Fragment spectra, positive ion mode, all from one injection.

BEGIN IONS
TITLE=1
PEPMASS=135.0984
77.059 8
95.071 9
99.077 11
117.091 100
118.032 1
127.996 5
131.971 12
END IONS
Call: Mass differences fit 2 H2O to 99.077. Small ions: 77.059 C3H9O2+. Elutes at 0.9 min.

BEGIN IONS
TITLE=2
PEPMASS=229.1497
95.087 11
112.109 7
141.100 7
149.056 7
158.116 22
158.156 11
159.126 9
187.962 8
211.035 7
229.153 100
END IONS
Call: Small ions: 95.087 C7H11+. Elutes at 0.9 min.

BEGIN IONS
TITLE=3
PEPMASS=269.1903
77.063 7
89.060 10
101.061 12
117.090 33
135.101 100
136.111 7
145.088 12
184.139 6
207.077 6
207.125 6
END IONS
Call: The ion at 135.101 would be the monomer if this is a proton-bound dimer. Small ions: 135.101 C6H15O3+. Elutes at 0.9 min.

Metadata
Organism or sample type: Homo sapiens
MS platform: maXis
Study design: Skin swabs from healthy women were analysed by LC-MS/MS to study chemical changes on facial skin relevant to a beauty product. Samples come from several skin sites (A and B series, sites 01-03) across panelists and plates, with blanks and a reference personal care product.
Extract: ethanol-water 1:1
Material: facial skin swab
Method: C18 reverse phase, ESI positive, maXis
Clinical group: healthy
Data set: Shiseido skin samples
